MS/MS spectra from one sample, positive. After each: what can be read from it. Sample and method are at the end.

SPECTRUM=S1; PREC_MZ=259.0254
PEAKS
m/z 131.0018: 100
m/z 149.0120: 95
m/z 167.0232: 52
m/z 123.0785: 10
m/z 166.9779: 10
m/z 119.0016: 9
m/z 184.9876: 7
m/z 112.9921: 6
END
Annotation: Likely metal adduct ion. RT 5.6 min.

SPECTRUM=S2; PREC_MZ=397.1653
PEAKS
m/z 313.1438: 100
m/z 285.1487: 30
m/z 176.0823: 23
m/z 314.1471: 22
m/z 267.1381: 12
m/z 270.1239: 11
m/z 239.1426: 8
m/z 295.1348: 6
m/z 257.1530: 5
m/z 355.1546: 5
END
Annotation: Not annotated. RT 6.8 min.

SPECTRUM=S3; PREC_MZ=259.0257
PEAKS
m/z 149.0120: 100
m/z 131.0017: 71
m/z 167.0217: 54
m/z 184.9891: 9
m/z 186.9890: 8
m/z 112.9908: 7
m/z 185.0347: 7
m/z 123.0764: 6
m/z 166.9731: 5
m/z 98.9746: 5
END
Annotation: Likely metal adduct ion. RT 5.1 min.

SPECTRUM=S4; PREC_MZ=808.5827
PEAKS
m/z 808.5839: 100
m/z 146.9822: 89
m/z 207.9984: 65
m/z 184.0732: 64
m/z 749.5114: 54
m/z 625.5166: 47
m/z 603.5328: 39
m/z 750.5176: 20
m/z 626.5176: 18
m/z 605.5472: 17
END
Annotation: Composition C44H84NNaO8P+; not identified further. RT 8.7 min.
Peak formulas, by exact mass: 146.9822: C2H5NaO4P+ | 207.9984: C3H8NNaO6P+ | 749.5114: C41H75NaO8P+ | 808.5839: C44H84NNaO8P+ (precursor)

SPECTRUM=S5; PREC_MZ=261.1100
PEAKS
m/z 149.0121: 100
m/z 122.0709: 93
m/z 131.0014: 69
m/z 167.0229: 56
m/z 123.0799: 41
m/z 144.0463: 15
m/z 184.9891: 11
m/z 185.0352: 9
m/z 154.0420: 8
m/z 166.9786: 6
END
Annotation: Composition C13H18NaO4+; not identified further. Another ion of the same compound would help confirm this. Much of the strong signal is not assigned to this ion. RT 5.1 min.

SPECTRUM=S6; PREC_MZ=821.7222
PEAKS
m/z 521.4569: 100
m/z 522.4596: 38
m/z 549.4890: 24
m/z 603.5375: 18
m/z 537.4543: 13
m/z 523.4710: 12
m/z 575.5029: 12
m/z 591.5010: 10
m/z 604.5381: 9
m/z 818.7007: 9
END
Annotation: Tentative composition C51H97O7+. RT 10.8 min.
Peak formulas, by exact mass: 521.4569: C33H61O4+ | 523.4710: C33H63O4+ | 549.4890: C35H65O4+ | 575.5029: C37H67O4+

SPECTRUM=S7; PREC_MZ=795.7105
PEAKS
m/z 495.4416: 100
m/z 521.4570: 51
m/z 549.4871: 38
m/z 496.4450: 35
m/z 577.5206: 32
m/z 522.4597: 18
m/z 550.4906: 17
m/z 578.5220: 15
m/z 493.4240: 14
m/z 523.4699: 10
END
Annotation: Tentative composition C49H95O7+. RT 10.7 min.
Peak formulas, by exact mass: 493.4240: C31H57O4+ | 495.4416: C31H59O4+ | 521.4570: C33H61O4+ | 523.4699: C33H63O4+ | 549.4871: C35H65O4+ | 577.5206: C37H69O4+

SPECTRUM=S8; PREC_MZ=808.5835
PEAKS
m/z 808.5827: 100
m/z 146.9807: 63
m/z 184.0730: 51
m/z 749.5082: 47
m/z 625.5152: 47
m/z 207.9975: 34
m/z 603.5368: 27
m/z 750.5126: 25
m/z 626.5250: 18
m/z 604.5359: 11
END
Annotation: Composition C44H84NNaO8P+; not identified further. This scan alone may not settle the call. RT 8.9 min.
Peak formulas, by exact mass: 146.9807: C2H5NaO4P+ | 207.9975: C3H8NNaO6P+ | 749.5082: C41H75NaO8P+ | 750.5126: C41H76NaO8P+• | 808.5827: C44H84NNaO8P+ (precursor)

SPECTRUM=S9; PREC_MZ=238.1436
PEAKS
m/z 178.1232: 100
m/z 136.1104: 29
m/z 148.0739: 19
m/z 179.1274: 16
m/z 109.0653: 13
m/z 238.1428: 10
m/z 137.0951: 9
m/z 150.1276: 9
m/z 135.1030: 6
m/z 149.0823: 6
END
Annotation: C13H20NO3+; most likely C13H19NO3 as [M+H]+. No structure assigned. This scan alone may not settle the call. RT 5.5 min.
Peak formulas, by exact mass: 109.0653: C7H9O+ | 137.0951: C9H13O+ | 150.1276: C10H16N+ | 178.1232: C11H16NO+ | 238.1428: C13H20NO3+ (precursor)

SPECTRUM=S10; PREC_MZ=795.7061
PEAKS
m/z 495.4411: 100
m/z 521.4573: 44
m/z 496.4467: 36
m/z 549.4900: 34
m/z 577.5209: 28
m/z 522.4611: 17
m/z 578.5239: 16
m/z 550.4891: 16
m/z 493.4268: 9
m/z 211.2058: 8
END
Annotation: Tentative composition C49H95O7+. RT 10.7 min.
Peak formulas, by exact mass: 211.2058: C14H27O+ | 493.4268: C31H57O4+ | 495.4411: C31H59O4+ | 521.4573: C33H61O4+ | 577.5209: C37H69O4+

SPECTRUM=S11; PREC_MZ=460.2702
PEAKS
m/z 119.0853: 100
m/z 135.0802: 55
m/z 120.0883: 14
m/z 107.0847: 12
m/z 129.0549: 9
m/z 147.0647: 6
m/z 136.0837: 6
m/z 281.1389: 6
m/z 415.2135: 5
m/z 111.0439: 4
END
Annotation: Low-mass fragments fit 129.0549 C6H9O3+, 119.0853 C9H11+, 107.0847 C8H11+. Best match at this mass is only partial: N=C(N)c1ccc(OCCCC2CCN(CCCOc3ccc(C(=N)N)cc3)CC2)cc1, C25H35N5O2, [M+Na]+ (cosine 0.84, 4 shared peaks). RT 6.3 min.

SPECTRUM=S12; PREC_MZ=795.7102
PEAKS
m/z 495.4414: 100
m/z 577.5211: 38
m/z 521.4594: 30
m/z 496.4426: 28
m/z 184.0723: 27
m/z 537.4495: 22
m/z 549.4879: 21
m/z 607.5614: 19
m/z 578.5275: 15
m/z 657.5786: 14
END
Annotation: Tentative composition C49H95O7+. RT 10.4 min.
Peak formulas, by exact mass: 184.0723: C9H12O4+• | 495.4414: C31H59O4+ | 537.4495: C33H61O5+ | 549.4879: C35H65O4+ | 577.5211: C37H69O4+

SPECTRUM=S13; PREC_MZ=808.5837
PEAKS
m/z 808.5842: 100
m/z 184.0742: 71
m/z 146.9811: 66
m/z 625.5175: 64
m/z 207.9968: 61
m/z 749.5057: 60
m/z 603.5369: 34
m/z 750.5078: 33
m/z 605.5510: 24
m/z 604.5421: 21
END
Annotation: Tentative composition C44H84NNaO8P+. RT 8.6 min.
Peak formulas, by exact mass: 146.9811: C2H5NaO4P+ | 207.9968: C3H8NNaO6P+ | 605.5510: C39H73O4+ | 749.5057: C41H75NaO8P+ | 808.5842: C44H84NNaO8P+ (precursor)

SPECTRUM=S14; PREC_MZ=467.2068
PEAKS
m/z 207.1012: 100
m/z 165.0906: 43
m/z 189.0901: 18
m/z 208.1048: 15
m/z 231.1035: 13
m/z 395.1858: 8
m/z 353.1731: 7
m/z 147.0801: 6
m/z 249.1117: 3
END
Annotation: Candidate ion formulas, none certain: C19H35N2O9S+ (93% of fragment height). RT 7.7 min.

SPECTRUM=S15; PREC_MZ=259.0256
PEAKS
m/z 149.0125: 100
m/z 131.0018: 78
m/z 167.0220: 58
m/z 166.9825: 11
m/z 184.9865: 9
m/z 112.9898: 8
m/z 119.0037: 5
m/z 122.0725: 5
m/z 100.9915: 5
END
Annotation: Likely metal adduct ion. RT 5.6 min.

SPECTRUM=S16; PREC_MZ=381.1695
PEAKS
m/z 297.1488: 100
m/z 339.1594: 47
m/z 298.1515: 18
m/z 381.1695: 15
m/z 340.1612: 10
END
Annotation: Tentative composition C23H25O5+. RT 5.5 min.
Peak formulas, by exact mass: 297.1488: C19H21O3+ | 339.1594: C21H23O4+ | 381.1695: C23H25O5+ (precursor)
Structure candidates for C23H24O5 [M+H]+, most likely first: 14% CCC1=C(c2ccc(OC(C)=O)cc2)C(C)(C)Oc2cc(OC(C)=O)ccc21 | 11% CC(=O)Oc1c(OC(C)=O)c2c(C)coc2c2ccc3c(c12)CCCC3(C)C | 5% [4-(7-acetyloxy-2-butyl-2H-chromen-3-yl)phenyl] acetate, CCCCC1Oc2cc(OC(C)=O)ccc2C=C1c1ccc(OC(C)=O)cc1 | 70% other

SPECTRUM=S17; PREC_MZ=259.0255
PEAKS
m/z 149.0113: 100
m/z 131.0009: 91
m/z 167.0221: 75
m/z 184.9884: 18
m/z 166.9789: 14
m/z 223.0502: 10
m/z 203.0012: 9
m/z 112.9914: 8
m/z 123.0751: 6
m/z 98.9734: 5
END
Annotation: Likely metal adduct ion. RT 5.3 min.

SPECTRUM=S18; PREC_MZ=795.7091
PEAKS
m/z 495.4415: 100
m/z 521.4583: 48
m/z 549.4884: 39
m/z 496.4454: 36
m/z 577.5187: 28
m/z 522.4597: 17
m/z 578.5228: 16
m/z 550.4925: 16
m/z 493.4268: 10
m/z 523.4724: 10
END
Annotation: Tentative composition C49H95O7+. RT 10.8 min.
Peak formulas, by exact mass: 493.4268: C31H57O4+ | 495.4415: C31H59O4+ | 521.4583: C33H61O4+ | 523.4724: C33H63O4+ | 549.4884: C35H65O4+ | 577.5187: C37H69O4+

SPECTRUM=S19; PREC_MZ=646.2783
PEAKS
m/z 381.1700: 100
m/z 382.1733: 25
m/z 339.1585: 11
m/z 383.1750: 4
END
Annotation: Candidate ion formulas, none certain: C33H45NO10P+ (95% of fragment height). RT 5.5 min.

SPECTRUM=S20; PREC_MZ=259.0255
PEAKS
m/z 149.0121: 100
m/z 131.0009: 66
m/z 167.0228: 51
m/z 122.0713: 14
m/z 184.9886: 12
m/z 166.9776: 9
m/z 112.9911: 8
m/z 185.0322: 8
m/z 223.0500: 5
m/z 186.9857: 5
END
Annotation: Likely metal adduct ion. RT 5.2 min.

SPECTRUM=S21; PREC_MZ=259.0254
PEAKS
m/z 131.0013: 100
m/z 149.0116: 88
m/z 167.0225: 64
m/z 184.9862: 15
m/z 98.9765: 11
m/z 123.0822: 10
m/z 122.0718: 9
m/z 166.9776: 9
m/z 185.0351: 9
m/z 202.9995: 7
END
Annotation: Likely metal adduct ion. RT 5.3 min.

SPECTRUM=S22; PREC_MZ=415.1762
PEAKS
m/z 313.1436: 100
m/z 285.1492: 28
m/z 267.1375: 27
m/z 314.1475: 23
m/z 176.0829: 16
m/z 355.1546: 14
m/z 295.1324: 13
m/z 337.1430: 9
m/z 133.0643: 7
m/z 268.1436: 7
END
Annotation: Tentative composition C23H27O7+. RT 6.8 min.
Peak formulas, by exact mass: 133.0643: C9H9O+ | 176.0829: C11H12O2+• | 267.1375: C18H19O2+ | 285.1492: C18H21O3+ | 295.1324: C19H19O3+ | 313.1436: C19H21O4+ | 337.1430: C21H21O4+ | 355.1546: C21H23O5+

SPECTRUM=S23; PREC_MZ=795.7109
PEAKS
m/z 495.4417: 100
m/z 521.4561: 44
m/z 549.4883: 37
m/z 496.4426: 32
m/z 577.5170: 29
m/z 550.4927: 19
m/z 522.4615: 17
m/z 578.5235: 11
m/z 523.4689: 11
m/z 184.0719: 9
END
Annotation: Tentative composition C49H95O7+. RT 10.6 min.
Peak formulas, by exact mass: 495.4417: C31H59O4+ | 521.4561: C33H61O4+ | 523.4689: C33H63O4+ | 549.4883: C35H65O4+ | 577.5170: C37H69O4+

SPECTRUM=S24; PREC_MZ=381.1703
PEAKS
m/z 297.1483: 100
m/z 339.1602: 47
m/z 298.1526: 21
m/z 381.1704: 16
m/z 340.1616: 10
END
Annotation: Tentative composition C23H25O5+. RT 5.4 min.
Peak formulas, by exact mass: 297.1483: C19H21O3+ | 339.1602: C21H23O4+ | 381.1704: C23H25O5+ (precursor)
Structure candidates for C23H24O5 [M+H]+, most likely first: 14% CCC1=C(c2ccc(OC(C)=O)cc2)C(C)(C)Oc2cc(OC(C)=O)ccc21 | 11% CC(=O)Oc1c(OC(C)=O)c2c(C)coc2c2ccc3c(c12)CCCC3(C)C | 5% [4-(7-acetyloxy-2-butyl-2H-chromen-3-yl)phenyl] acetate, CCCCC1Oc2cc(OC(C)=O)ccc2C=C1c1ccc(OC(C)=O)cc1 | 70% other

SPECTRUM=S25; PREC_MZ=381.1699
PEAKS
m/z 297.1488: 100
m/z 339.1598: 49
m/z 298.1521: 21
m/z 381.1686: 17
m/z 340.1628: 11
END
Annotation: Tentative composition C23H25O5+. RT 6.9 min.
Peak formulas, by exact mass: 297.1488: C19H21O3+ | 339.1598: C21H23O4+ | 381.1686: C23H25O5+ (precursor)
Structure candidates for C23H24O5 [M+H]+, most likely first: 14% CCC1=C(c2ccc(OC(C)=O)cc2)C(C)(C)Oc2cc(OC(C)=O)ccc21 | 11% CC(=O)Oc1c(OC(C)=O)c2c(C)coc2c2ccc3c(c12)CCCC3(C)C | 5% [4-(7-acetyloxy-2-butyl-2H-chromen-3-yl)phenyl] acetate, CCCCC1Oc2cc(OC(C)=O)ccc2C=C1c1ccc(OC(C)=O)cc1 | 70% other

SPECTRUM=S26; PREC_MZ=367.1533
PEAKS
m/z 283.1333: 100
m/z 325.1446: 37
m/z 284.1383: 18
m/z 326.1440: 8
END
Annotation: Tentative composition C22H23O5+. RT 6.7 min.
Peak formulas, by exact mass: 283.1333: C18H19O3+ | 325.1446: C20H21O4+

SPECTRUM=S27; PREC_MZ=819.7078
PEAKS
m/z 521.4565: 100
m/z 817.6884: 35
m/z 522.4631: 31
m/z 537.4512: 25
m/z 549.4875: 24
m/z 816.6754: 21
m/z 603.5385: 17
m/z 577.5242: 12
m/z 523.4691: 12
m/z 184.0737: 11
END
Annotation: C51H95O7+; most likely C51H94O7 as [M+H]+. No structure assigned. RT 10.7 min.
Peak formulas, by exact mass: 184.0737: C9H12O4+• | 521.4565: C33H61O4+ | 537.4512: C33H61O5+ | 549.4875: C35H65O4+

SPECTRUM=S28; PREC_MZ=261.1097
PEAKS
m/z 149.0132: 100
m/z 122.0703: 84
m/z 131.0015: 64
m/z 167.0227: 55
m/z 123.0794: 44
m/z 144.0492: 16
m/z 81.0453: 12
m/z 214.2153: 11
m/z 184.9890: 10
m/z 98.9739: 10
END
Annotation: Composition C13H18NaO4+; not identified further. Another ion of the same compound would help confirm this. Much of the strong signal is not assigned to this ion. RT 5.1 min.

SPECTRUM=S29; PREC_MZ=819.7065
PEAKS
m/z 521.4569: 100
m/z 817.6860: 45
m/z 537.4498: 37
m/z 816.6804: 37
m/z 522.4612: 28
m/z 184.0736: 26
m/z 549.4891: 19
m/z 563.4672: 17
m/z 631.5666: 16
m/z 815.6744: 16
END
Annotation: C51H95O7+; most likely C51H94O7 as [M+H]+. No structure assigned. RT 10.6 min.
Peak formulas, by exact mass: 184.0736: C9H12O4+• | 521.4569: C33H61O4+ | 537.4498: C33H61O5+ | 549.4891: C35H65O4+ | 563.4672: C35H63O5+ | 631.5666: C41H75O4+

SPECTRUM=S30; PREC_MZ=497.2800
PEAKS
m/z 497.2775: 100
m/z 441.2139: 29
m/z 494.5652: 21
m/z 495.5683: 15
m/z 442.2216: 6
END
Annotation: Composition C28H43NaO4P+; not identified further. Another ion of the same compound would help confirm this. RT 8.3 min.

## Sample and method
Source given for the study: food metagenome
MS platform: maXis
Method: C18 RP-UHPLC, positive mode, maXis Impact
Extract: ethanol
Project: GFOP - Food - Plate8 normalLQ
Repository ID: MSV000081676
